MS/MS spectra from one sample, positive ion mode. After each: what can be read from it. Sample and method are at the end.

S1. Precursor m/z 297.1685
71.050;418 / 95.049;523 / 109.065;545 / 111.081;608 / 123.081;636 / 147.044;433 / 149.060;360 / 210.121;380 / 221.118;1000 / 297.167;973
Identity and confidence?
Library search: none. Tentative formulas, best first: C16H25O5+ (95% of fragment height). If C16H25O5+: main product ions: 221.118 C13H17O3+, 149.060 C9H9O2+, 147.044 C9H7O2+, 123.081 C8H11O+, 111.081 C7H11O+, 109.065 C7H9O+, 95.049 C6H7O+, 71.050 C4H7O+. It comes off at 163 s.

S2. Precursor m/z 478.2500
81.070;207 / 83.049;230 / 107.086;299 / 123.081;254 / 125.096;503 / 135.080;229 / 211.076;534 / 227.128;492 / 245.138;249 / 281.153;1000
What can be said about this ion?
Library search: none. No formula scored well. Small ions: 125.096 C8H13O+, 123.081 C8H11O+, 107.086 C8H11+, 83.049 C5H7O+, 81.070 C6H9+. It comes off at 164 s.

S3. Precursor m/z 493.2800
89.060;313 / 97.101;188 <C7H13+> / 107.085;136 <C8H11+> / 123.080;164 <C8H11O+> / 125.096;326 <C8H13O+> / 149.096;142 <C10H13O+> / 189.113;228 <C9H17O4+> / 227.128;509 <C12H19O4+> / 245.139;354 <C12H21O5+> / 493.280;1000 <C27H41O8+ (precursor)>
What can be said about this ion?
Ion formula probably C27H41O8+. It comes off at 164 s.

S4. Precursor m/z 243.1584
71.050;536 <C4H7O+ loss of C9H16O3> / 99.044;1000 <C5H7O2+ loss of C8H16O2> / 107.086;369 <C8H11+ loss of C5H12O4> / 109.065;344 <C7H9O+ loss of C6H14O3> / 133.101;748 <C10H13+ loss of C3H10O4> / 139.112;460 <C9H15O+ loss of C4H8O3> / 173.133;539 / 191.143;378 / 209.154;406 / 227.128;755 <C12H19O4+ loss of CH4>
What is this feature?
Ion C13H23O4+, likely [M+H]+ of C13H22O4; structure open. It comes off at 164 s.

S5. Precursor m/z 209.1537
71.050;820 <C4H7O+ loss of C9H14O> / 84.960;615 / 93.070;382 <C7H9+ loss of C6H12O2> / 107.086;396 <C8H11+ loss of C5H10O2> / 123.117;363 <C9H15+ loss of C4H6O2> / 133.101;473 <C10H13+ loss of C3H8O2> / 139.112;1000 <C9H15O+ loss of C4H6O> / 149.060;405 / 151.112;349 <C10H15O+ loss of C3H6O> / 209.154;710 <C13H21O2+ (precursor)>
Identity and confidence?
Ion C13H21O2+, likely [M+H]+ of C13H20O2; structure open. It comes off at 165 s.

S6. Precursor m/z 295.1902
71.050;105 <C4H7O+> / 95.086;125 <C7H11+> / 121.101;115 <C9H13+ loss of C8H14O4> / 125.060;268 <C7H9O2+ loss of C10H18O2> / 127.112;212 <C8H15O+ loss of C9H12O3> / 163.112;135 <C11H15O+ loss of C6H12O3> / 181.123;104 <C11H17O2+ loss of C6H10O2> / 191.107;156 <C12H15O2+ loss of C5H12O2> / 209.117;1000 <C12H17O3+ loss of C5H10O> / 210.121;141
Annotation?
Ion C17H27O4+, likely [M+H]+ of C17H26O4; structure open. It comes off at 165 s.

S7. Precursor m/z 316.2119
105.034;284 <C7H5O+> / 127.112;282 <C8H15O+ loss of C8H15NO4> / 149.060;1000 <C9H9O2+ loss of C7H21NO3> / 150.063;141 / 155.107;259 <C9H15O2+ loss of C7H15NO3> / 195.102;229 / 211.076;182 / 245.154;143 <C16H21O2+ loss of H9NO3> / 263.164;191 <C16H23O3+ loss of 2 H2O + NH3> / 281.174;610 <C16H25O4+ loss of H2O + NH3>
Which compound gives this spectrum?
Ion C16H30NO5+, likely [M+NH4]+ of C16H26O5; structure open. It comes off at 166 s.

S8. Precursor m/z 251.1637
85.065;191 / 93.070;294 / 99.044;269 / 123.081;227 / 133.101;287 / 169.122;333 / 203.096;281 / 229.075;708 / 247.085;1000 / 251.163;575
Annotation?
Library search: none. No formula scored well. Small ions: 133.101 C10H13+, 99.044 C5H7O2+, 93.070 C7H9+, 85.065 C5H9O+. It comes off at 166 s.

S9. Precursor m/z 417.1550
71.049;281 <C4H7O+> / 95.086;129 <C7H11+> / 99.044;1000 <C5H7O2+> / 123.081;272 <C8H11O+> / 125.096;149 <C8H13O+> / 167.070;440 <C9H11O3+> / 181.050;334 <C9H9O4+> / 191.070;163 <C11H11O3+> / 213.112;392 <C11H17O4+> / 383.206;131
Annotation?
Ion formula probably C22H25O8+. A better scan would help confirm this. It comes off at 166 s.
Candidates, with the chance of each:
COc1cc(C2OCC3C(c4cc(OC)c5c(c4)OCO5)OCC23)cc(OC)c1O as [M+H]+, p=0.06
COc1cc(C2OCC3C(c4cc(OC)c(O)c(OC)c4)OCC23)cc(C=O)c1O as [M+H]+, p=0.03
Ciwujiatone, COc1cc(C(=O)C2COC(c3cc(OC)c(O)c(OC)c3)C2CO)cc(OC)c1O as [M+H-H2O]+, p=0.03
1-Acetoxypinoresinol, COc1cc(C2OCC3(OC(C)=O)C(c4ccc(O)c(OC)c4)OCC23)ccc1O as [M+H]+, p=0.03
other, p=0.85

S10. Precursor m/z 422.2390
83.086;293 <C6H11+> / 125.096;371 <C8H13O+> / 143.070;465 <C7H11O3+> / 189.112;352 <C9H17O4+> / 199.097;332 <C10H15O4+> / 213.112;625 <C11H17O4+> / 217.107;375 <C10H17O5+> / 227.128;1000 <C12H19O4+ loss of C7H17NO5> / 245.139;429 <C12H21O5+ loss of C7H15NO4> / 387.202;793 <C19H31O8+ loss of H2O + NH3>
What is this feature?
Ion formula probably C19H36NO9+. It comes off at 167 s.

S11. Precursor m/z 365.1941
105.034;95 <C7H5O+> / 117.070;94 <C9H9+> / 121.029;150 <C7H5O2+> / 149.060;223 <C9H9O2+> / 165.055;112 <C9H9O3+> / 259.133;1000 <C16H19O3+ loss of C4H10O3> / 260.136;188 / 277.143;115 <C16H21O4+ loss of C4H8O2> / 303.159;79 <C18H23O4+ loss of C2H6O2> / 365.194;823 <C20H29O6+ (precursor)>
Best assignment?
Ion formula probably C20H29O6+. A better scan would help confirm this. It comes off at 167 s.

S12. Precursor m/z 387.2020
69.070;503 <C5H9+> / 83.086;734 <C6H11+> / 97.065;301 <C6H9O+> / 97.101;551 <C7H13+> / 111.081;360 <C7H11O+> / 125.096;723 <C8H13O+> / 143.070;1000 <C7H11O3+> / 189.112;450 <C9H17O4+ loss of C10H14O4> / 227.128;392 <C12H19O4+ loss of C7H12O4> / 387.204;437 <C19H31O8+ (precursor)>
Identity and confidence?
Ion C19H31O8+, likely [M+H]+ of C19H30O8; structure open. It comes off at 167 s.

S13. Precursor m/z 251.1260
93.070;158 <C7H9+ loss of C5H11NaO4> / 99.044;204 <C5H7O2+ loss of C7H13NaO2> / 123.081;162 <C8H11O+ loss of C4H9NaO3> / 125.096;158 <C8H13O+ loss of C4H7NaO3> / 133.101;152 <C10H13+ loss of C2H7NaO4> / 203.096;181 / 229.075;415 / 233.154;162 / 247.085;580 / 251.126;1000 <C12H20NaO4+ (precursor)>
Annotation?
Ion C12H20NaO4+, likely [M+Na]+ of C12H20O4; structure open. It comes off at 168 s.

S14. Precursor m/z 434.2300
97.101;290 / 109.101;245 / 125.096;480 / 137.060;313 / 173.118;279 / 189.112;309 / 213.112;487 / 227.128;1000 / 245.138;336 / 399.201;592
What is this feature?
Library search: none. No formula scored well. Small ions: 173.118 C9H17O3+, 125.096 C8H13O+, 109.101 C8H13+, 97.101 C7H13+. It comes off at 168 s.

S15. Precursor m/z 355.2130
59.050;359 <C3H7O+> / 83.086;462 <C6H11+> / 97.101;322 <C7H13+> / 99.044;339 <C5H7O2+> / 111.081;498 <C7H11O+> / 125.096;596 <C8H13O+> / 167.071;618 <C9H11O3+ loss of C10H20O3> / 175.096;317 <C8H15O4+ loss of C11H16O2> / 209.117;312 <C12H17O3+ loss of C7H14O3> / 355.211;1000 <C19H31O6+ (precursor)>
Best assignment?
Ion formula probably C19H31O6+. It comes off at 168 s.

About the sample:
Source: Homo sapiens
Instrument: Q Exactive
This injection: extract: ethanol-water (9:1); method: C18 reverse phase, positive ESI, Q Exactive; time: day 8; material: arm skin swab
